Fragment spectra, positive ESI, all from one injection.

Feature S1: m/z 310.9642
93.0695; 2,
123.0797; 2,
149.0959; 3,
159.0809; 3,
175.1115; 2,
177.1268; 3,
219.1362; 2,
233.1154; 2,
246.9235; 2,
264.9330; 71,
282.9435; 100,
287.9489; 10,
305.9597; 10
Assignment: Likely inorganic or metal-containing ion. Confidence 0.80. It comes off at 7.4 min.

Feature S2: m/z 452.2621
95.0851; 22 "C7H11+",
107.0850; 10 "C8H11+",
109.0647; 11 "C7H9O+",
111.0799; 11 "C7H11O+",
117.0541; 31 "C5H9O3+",
119.0850; 11 "C9H11+",
121.1005; 10 "C9H13+",
123.1164; 10 "C9H15+",
125.0595; 10 "C7H9O2+",
133.1007; 13 "C10H13+",
135.1160; 10 "C10H15+",
151.1110; 31 "C10H15O+",
175.1113; 21 "C12H15O+",
187.1104; 11 "C13H15O+",
301.1451; 12,
301.1784; 100 "C19H25O3+",
325.1773; 11 "C21H25O3+",
329.1744; 20,
339.1570; 13 "C21H23O4+",
357.2040; 14 "C22H29O4+ (C2H9NO3 lost)",
371.2213; 31 "C23H31O4+ (CH7NO3 lost)",
385.1617; 11,
389.1931; 10 "C22H29O6+ (C2H9NO lost)",
389.2338; 12,
399.2151; 37 "C24H31O5+ (2 H2O + NH3 lost)",
403.1709; 13,
417.1790; 40,
417.2276; 36
Assignment: Best ion formula, uncertain: C24H38NO7+. Confidence 0.81. It comes off at 7.9 min.

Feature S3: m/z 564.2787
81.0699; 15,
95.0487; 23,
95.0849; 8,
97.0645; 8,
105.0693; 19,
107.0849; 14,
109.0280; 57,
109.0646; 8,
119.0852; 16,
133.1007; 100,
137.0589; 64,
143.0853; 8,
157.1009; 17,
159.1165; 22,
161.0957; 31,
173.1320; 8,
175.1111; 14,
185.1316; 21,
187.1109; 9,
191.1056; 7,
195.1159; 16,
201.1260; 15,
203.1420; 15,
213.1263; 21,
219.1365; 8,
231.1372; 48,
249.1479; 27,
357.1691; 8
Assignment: Candidate ion formulas, none certain: C29H42NO10+ 0.72. Under C29H42NO10+: peaks explained: 357.1691 C21H25O5+, 249.1479 C15H21O3+, 231.1372 C15H19O2+, 219.1365 C14H19O2+, 213.1263 C15H17O+, 203.1420 C14H19O+, 201.1260 C14H17O+, 195.1159 C15H15+, 191.1056 C12H15O2+, 187.1109 C13H15O+, 185.1316 C14H17+, 175.1111 C12H15O+, 173.1320 C13H17+, 161.0957 C11H13O+, 159.1165 C12H15+, 157.1009 C12H13+, 143.0853 C11H11+, 137.0589 C8H9O2+, 133.1007 C10H13+, 119.0852 C9H11+, 109.0646 C7H9O+, 109.0280 C6H5O2+, 107.0849 C8H11+, 105.0693 C8H9+, 97.0645 C6H9O+, 95.0849 C7H11+, 95.0487 C6H7O+, 81.0699 C6H9+. It comes off at 8.0 min.

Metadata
Source given for the study: environmental samples
Mass spectrometer: Q Exactive
Study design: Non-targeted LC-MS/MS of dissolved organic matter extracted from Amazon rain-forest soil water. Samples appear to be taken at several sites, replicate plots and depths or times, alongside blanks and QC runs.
Sample metadata: setting: Amazon rain-forest soil; method: C18 reverse phase, positive mode, Q Exactive; material: soil dissolved organic matter; extract: solid phase extraction (PPL), methanol
Title: Soil DOM
Tags: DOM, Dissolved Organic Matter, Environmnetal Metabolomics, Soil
